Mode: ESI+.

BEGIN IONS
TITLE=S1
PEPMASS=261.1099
67.0546 388 C5H7+
79.0544 331 C6H7+
81.0701 671 C6H9+
93.0699 623 C7H9+
95.0856 664 C7H11+
107.0855 570 C8H11+
109.1012 383 C8H13+
119.0855 300 C9H11+
121.1012 924
133.1012 358 C10H13+
135.1168 790
145.1012 343 C11H13+
147.1168 439 C11H15+
149.1325 357 C11H17+
161.1325 408
173.1325 304
243.2108 999
261.1099 901 C13H18NaO4+ precursor
END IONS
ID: Ion C13H18NaO4+, likely [M+Na]+ of C13H18O4; structure open. (p = 0.76). Elutes at 4.4 min.

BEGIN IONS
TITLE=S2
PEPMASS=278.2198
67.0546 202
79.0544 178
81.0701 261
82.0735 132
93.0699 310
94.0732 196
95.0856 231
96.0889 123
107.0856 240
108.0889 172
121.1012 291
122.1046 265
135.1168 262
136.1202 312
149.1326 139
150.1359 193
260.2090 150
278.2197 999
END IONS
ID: Composition C18H29O2+; not identified further. The selected precursor is its M+1 isotope peak. (p = 0.98). Elutes at 4.3 min.

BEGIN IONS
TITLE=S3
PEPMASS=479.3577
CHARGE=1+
67.0546 467 C5H7+
79.0544 159 C6H7+
81.0701 999 C6H9+
93.0700 313 C7H9+
95.0856 877 C7H11+
107.0855 302 C8H11+
109.1012 606 C8H13+
121.1012 842
123.1168 358 C9H15+
133.1013 155 C10H13+
135.1168 774
149.1325 347 C11H17+
163.1481 193 C12H19+
315.2684 217 C22H35O+
333.2787 452 C22H37O2+
351.2891 205 C22H39O3+
389.3051 158 C25H41O3+ (H10O5 lost)
407.3157 547 C25H43O4+ (H8O4 lost)
END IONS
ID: Best ion formula, uncertain: C25H51O8+. The call may need more than this one scan. (p = 0.54). Elutes at 4.1 min.

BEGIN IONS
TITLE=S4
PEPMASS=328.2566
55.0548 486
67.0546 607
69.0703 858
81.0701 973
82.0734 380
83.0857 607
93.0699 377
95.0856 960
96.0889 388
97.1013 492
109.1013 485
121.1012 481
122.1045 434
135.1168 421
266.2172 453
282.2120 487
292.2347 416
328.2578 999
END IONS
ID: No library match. No confident formula. Mass differences fit 2 H2O to 292.2347. Small ions: 109.1013 C8H13+, 97.1013 C7H13+, 95.0856 C7H11+, 93.0699 C7H9+, 83.0857 C6H11+, 81.0701 C6H9+, 69.0703 C5H9+, 67.0546 C5H7+. Elutes at 4.4 min.

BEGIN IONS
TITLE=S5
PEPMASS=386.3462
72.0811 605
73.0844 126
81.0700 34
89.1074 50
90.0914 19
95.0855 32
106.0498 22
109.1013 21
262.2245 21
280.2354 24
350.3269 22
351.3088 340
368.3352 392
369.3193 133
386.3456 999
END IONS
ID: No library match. No confident formula. Mass differences fit NH3 to 369.3193, H2O to 368.3352, H2O + NH3 to 351.3088. Small ions: 95.0855 C7H11+, 89.1074 C4H13N2+, 81.0700 C6H9+, 72.0811 C4H10N+. Elutes at 4.1 min.

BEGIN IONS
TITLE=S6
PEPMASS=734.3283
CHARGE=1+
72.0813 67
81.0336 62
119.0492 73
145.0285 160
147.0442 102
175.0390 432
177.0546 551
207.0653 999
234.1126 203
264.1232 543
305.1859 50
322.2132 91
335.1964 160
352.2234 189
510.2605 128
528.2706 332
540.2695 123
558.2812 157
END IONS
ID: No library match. Formula candidates: C39H48N3O11+ (score 0.16, explains 100%). Small ions: 81.0336 C5H5O+, 72.0813 C4H10N+. Elutes at 4.2 min.

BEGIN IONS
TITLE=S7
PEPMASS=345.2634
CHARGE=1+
67.0547 551 C5H7+
69.0702 638 C5H9+
81.0701 905 C6H9+
83.0857 467 C6H11+
93.0700 474 C7H9+
95.0856 999 C7H11+
97.1012 458 C7H13+
107.0855 370 C8H11+
109.1012 470 C8H13+
119.0856 417 C9H11+
121.1012 691
133.1013 435 C10H13+
135.1168 622
147.1169 422 C11H15+
161.1325 330 C12H17+
217.1953 347 C16H25+
235.2058 266 C16H27O+
309.2434 720 C19H33O3+ (2 H2O lost)
END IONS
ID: Tentatively the lipid MG 16:1;O (C19H36O5, [M+H]+). (p = 0.64). Elutes at 4.4 min.

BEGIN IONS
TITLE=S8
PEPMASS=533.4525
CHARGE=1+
55.0548 36
67.0546 49 C5H7+
69.0702 39
72.0811 999 C4H10N+
81.0701 94 C6H9+
83.0858 33
89.1074 85 C4H13N2+
90.0914 39
95.0856 122 C7H11+
109.1012 62 C8H13+
121.1012 32
388.3572 34
406.3674 41 C26H48NO2+
480.4054 54 C29H54NO4+ (2 H2O + NH3 lost)
497.4312 202 C29H57N2O4+ (2 H2O lost)
498.4157 65 C29H56NO5+ (H2O + NH3 lost)
515.4418 180 C29H59N2O5+ (H2O lost)
533.4525 656 C29H61N2O6+ precursor
END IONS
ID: Ion C29H61N2O6+, likely [M+H]+ of C29H60N2O6; structure open. (p = 0.89). Elutes at 4.3 min.

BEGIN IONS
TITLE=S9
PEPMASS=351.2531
67.0546 634 C5H7+
69.0702 423 C5H9+
72.0811 678
79.0544 336 C6H7+
81.0701 999 C6H9+
93.0699 542 C7H9+
95.0856 794 C7H11+
107.0855 543 C8H11+
109.1012 408 C8H13+
119.0855 274 C9H11+
121.1011 719
125.0961 332 C8H13O+
133.1011 293 C10H13+
135.1168 777
147.1168 398 C11H15+
277.2162 279 C18H29O2+ (C3H6O2 lost)
334.3104 738
351.2527 477 C21H35O4+ precursor
END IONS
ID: Tentatively the lipid MG 18:4 (C21H34O4, [M+H]+). (p = 0.66). Elutes at 4.1 min.

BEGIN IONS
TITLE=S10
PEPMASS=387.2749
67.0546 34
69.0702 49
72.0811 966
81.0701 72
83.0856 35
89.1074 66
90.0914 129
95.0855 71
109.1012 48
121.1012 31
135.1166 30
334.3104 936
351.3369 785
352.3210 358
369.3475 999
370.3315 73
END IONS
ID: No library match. No confident formula. Small ions: 95.0855 C7H11+, 90.0914 C4H12NO+, 89.1074 C4H13N2+, 81.0701 C6H9+, 72.0811 C4H10N+. Elutes at 4.1 min.

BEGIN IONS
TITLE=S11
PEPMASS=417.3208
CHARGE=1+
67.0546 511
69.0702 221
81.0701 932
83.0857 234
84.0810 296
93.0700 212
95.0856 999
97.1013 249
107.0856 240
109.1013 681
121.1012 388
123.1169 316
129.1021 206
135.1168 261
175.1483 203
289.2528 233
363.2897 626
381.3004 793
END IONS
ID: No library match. No confident formula. Mass differences fit 2 H2O to 381.3004, 3 H2O to 363.2897. Small ions: 129.1021 C6H13N2O+, 123.1169 C9H15+, 109.1013 C8H13+, 107.0856 C8H11+, 97.1013 C7H13+, 95.0856 C7H11+, 93.0700 C7H9+, 84.0810 C5H10N+, 83.0857 C6H11+, 81.0701 C6H9+, 69.0702 C5H9+, 67.0546 C5H7+. Elutes at 4.4 min.

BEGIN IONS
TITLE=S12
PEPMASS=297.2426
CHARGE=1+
67.0546 328 C5H7+
69.0702 163 C5H9+
71.0495 218 C4H7O+
72.0811 749
81.0701 727 C6H9+
83.0857 151 C6H11+
85.0649 146 C5H9O+
93.0699 113 C7H9+
95.0856 764 C7H11+
97.1012 124 C7H13+
107.0855 113 C8H11+
109.1012 453 C8H13+
121.1012 186
123.1168 221 C9H15+
135.1168 144
279.2320 187 C18H31O2+ (H2O lost)
280.2636 999
297.2426 116 C18H33O3+ precursor
END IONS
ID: Composition C18H33O3+; not identified further. (p = 1.00). Elutes at 4.1 min.

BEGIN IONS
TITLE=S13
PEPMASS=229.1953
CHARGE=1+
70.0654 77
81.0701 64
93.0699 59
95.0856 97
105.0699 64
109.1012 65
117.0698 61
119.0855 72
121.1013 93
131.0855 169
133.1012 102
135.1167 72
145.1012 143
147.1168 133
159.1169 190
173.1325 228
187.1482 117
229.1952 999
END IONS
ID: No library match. No confident formula. Mass differences fit C3H6 to 187.1482, C4H8 to 173.1325. Small ions: 173.1325 C13H17+, 159.1169 C12H15+, 147.1168 C11H15+, 145.1012 C11H13+, 133.1012 C10H13+, 131.0855 C10H11+, 119.0855 C9H11+, 117.0698 C9H9+, 109.1012 C8H13+, 105.0699 C8H9+, 95.0856 C7H11+, 93.0699 C7H9+, 81.0701 C6H9+. Elutes at 4.5 min.

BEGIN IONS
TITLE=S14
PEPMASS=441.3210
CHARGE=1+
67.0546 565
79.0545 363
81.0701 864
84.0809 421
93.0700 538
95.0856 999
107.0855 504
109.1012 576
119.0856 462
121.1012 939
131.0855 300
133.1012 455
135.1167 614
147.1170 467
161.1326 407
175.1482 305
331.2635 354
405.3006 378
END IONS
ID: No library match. No confident formula. Mass differences fit 2 H2O to 405.3006. Small ions: 161.1326 C12H17+, 147.1170 C11H15+, 133.1012 C10H13+, 131.0855 C10H11+, 119.0856 C9H11+, 109.1012 C8H13+, 107.0855 C8H11+, 95.0856 C7H11+, 93.0700 C7H9+, 84.0809 C5H10N+, 81.0701 C6H9+, 79.0545 C6H7+, 67.0546 C5H7+. Elutes at 4.2 min.

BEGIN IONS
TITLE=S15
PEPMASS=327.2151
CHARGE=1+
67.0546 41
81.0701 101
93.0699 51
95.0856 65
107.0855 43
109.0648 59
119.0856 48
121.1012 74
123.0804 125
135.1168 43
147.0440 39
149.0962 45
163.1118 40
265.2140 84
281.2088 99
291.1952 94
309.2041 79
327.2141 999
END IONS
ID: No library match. Formula candidates: C16H32NaO5+ (score 0.14, explains 94%). Mass differences fit H2O to 309.2041, 2 H2O to 291.1952, CH2O2 to 281.2088. Small ions: 163.1118 C11H15O+, 149.0962 C10H13O+, 123.0804 C8H11O+, 119.0856 C9H11+, 109.0648 C7H9O+, 107.0855 C8H11+, 95.0856 C7H11+, 93.0699 C7H9+, 81.0701 C6H9+, 67.0546 C5H7+. Elutes at 4.3 min.

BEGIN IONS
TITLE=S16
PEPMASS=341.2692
67.0546 243 C5H7+
69.0702 153 C5H9+
72.0811 999
81.0701 480 C6H9+
83.0857 223 C6H11+
90.0914 122
95.0856 794 C7H11+
97.1012 151 C7H13+
109.1012 462 C8H13+
123.1168 155 C9H15+
135.1168 113
161.1326 121 C12H17+
175.1481 184 C13H19+
295.2633 577 C19H35O2+ (CH2O2 lost)
306.2792 896
323.3058 771
324.2897 350
341.2700 144 C20H37O4+ precursor
END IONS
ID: Best ion formula, uncertain: C20H37O4+. (p = 0.72). Elutes at 4.4 min.

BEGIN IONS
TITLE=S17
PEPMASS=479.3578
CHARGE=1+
67.0546 492 C5H7+
69.0703 188 C5H9+
79.0544 202 C6H7+
81.0701 979 C6H9+
83.0857 249 C6H11+
93.0699 434 C7H9+
95.0856 999 C7H11+
97.1012 213 C7H13+
107.0855 341 C8H11+
109.1012 592 C8H13+
121.1012 911
123.1168 290 C9H15+
133.1013 165 C10H13+
135.1168 849
149.1326 395 C11H17+
333.2789 375 C22H37O2+
407.3156 245 C25H43O4+ (H8O4 lost)
425.3270 169 C25H45O5+ (3 H2O lost)
END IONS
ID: Best ion formula, uncertain: C25H51O8+. This ion alone may not settle the call. (p = 0.79). Elutes at 4.4 min.

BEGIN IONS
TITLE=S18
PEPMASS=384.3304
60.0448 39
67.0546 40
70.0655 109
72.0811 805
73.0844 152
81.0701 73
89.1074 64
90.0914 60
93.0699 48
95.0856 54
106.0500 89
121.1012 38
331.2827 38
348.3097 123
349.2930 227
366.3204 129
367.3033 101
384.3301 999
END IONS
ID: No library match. No confident formula. Mass differences fit NH3 to 367.3033, H2O to 366.3204, H2O + NH3 to 349.2930, 2 H2O to 348.3097. Small ions: 106.0500 C3H8NO3+, 95.0856 C7H11+, 93.0699 C7H9+, 90.0914 C4H12NO+, 89.1074 C4H13N2+, 81.0701 C6H9+, 72.0811 C4H10N+, 70.0655 C4H8N+. Elutes at 4.1 min.

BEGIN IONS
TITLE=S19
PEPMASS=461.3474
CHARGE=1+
67.0546 430 C5H7+
79.0544 202 C6H7+
81.0701 774 C6H9+
83.0857 224 C6H11+
93.0700 322 C7H9+
95.0856 811 C7H11+
107.0856 355 C8H11+
109.1012 492 C8H13+
121.1012 639
123.1168 210 C9H15+
133.1013 217 C10H13+
135.1169 534
147.0441 999 C9H7O2+
149.1327 269 C11H17+
315.1028 206
315.2683 216 C22H35O+
333.2789 502 C22H37O2+
407.3164 508 C25H43O4+ (3 H2O lost)
END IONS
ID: Ion C25H49O7+, likely [M+H]+ of C25H48O7; structure open. (p = 0.87). Elutes at 4.3 min.

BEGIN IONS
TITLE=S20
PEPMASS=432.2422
67.0547 216 C5H7+
72.0811 341 C4H10N+
81.0701 443 C6H9+
83.0857 183 C6H11+
85.0649 238 C5H9O+
93.0698 227 C7H9+
95.0855 372 C7H11+
107.0857 240 C8H11+
109.1013 191 C8H13+
110.0712 200
118.0862 640 C5H12NO2+
121.1013 244
122.0269 352 C3H8NO2S+
135.1169 171
293.2115 242 C18H29O3+
322.2742 960 C20H36NO2+
396.3116 245
414.3216 999
END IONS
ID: Ion C21H38NO6S+, likely [M+H]+ of C21H37NO6S; structure open. A better scan would help confirm this. (p = 0.71). Elutes at 4.2 min.
Possible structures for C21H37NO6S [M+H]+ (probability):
- CCCCCC(O)C(C=CC(=O)CCCCCCCC(=O)O)SCC(N)C(=O)O (in silico): 9%
- CCCCCC1OC1C(CC(=O)CCCCCCCC(=O)O)SCC(N)C(=O)O (in silico): 5%
- none of these: 86%

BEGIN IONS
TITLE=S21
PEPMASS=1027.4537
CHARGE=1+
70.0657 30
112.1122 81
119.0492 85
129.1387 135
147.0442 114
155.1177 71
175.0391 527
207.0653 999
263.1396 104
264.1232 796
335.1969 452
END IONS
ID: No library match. No confident formula. Small ions: 155.1177 C8H15N2O+, 129.1387 C7H17N2+, 112.1122 C7H14N+. Elutes at 4.3 min.

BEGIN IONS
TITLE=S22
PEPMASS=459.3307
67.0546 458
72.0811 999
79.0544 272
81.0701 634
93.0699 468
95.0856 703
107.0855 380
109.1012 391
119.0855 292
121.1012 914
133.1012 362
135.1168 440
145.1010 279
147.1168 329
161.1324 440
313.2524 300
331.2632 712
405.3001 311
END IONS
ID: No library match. No confident formula. Mass differences fit 3 H2O to 405.3001. Small ions: 161.1324 C12H17+, 147.1168 C11H15+, 145.1010 C11H13+, 133.1012 C10H13+, 119.0855 C9H11+, 109.1012 C8H13+, 107.0855 C8H11+, 95.0856 C7H11+, 93.0699 C7H9+, 81.0701 C6H9+, 79.0544 C6H7+, 72.0811 C4H10N+, 67.0546 C5H7+. Elutes at 4.2 min.

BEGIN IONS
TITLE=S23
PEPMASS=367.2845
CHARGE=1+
67.0546 711 C5H7+
71.0495 520 C4H7O+
79.0545 365 C6H7+
81.0701 940 C6H9+
93.0699 608 C7H9+
95.0856 999 C7H11+
107.0855 492 C8H11+
109.1012 604 C8H13+
119.0855 448 C9H11+
121.1012 995
125.0961 356 C8H13O+
131.0492 317 C9H7O+
133.1012 454 C10H13+
135.1168 511
147.1168 450 C11H15+
161.1325 511 C12H17+
331.2632 707 C22H35O2+ (2 H2O lost)
349.2744 373 C22H37O3+ (H2O lost)
END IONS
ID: Ion C22H39O4+, likely [M+H]+ of C22H38O4; structure open. (p = 0.78). Elutes at 4.2 min.

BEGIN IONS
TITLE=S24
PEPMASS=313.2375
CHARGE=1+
67.0546 426 C5H7+
69.0702 273 C5H9+
79.0544 222 C6H7+
81.0701 561 C6H9+
93.0700 413 C7H9+
95.0855 819 C7H11+
97.1012 190 C7H13+
107.0856 394 C8H11+
109.1012 409 C8H13+
121.1012 530
125.0961 252 C8H13O+
133.1012 212 C10H13+
135.1167 488
147.1169 229 C11H15+
149.1326 243 C11H17+
259.2058 277 C18H27O+ (3 H2O lost)
277.2162 999 C18H29O2+ (2 H2O lost)
295.2264 303 C18H31O3+ (H2O lost)
END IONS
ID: Tentatively the lipid FA 18:1;O3 (C18H34O5, [M+H-H2O]+). (p = 0.51). Elutes at 4.3 min.

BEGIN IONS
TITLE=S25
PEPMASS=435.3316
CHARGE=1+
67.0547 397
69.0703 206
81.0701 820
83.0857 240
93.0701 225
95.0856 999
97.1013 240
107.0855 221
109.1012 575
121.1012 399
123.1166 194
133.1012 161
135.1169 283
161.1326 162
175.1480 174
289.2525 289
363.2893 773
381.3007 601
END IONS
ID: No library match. Formula candidates: C23H47O7+ (score 0.84, explains 100%). The first would be C23H46O7 as [M+H]+. If C23H47O7+: fragments: 381.3007 C23H41O4+, 363.2893 C23H39O3+, 289.2525 C20H33O+, 175.1480 C13H19+, 161.1326 C12H17+, 133.1012 C10H13+, 123.1166 C9H15+, 109.1012 C8H13+, 107.0855 C8H11+, 97.1013 C7H13+, 95.0856 C7H11+, 93.0701 C7H9+, 83.0857 C6H11+, 81.0701 C6H9+, 69.0703 C5H9+, 67.0547 C5H7+. Mass differences fit 3 H2O to 381.3007. Elutes at 4.4 min.

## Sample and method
Source given for the study: environmental samples
MS platform: Q Exactive
Preparation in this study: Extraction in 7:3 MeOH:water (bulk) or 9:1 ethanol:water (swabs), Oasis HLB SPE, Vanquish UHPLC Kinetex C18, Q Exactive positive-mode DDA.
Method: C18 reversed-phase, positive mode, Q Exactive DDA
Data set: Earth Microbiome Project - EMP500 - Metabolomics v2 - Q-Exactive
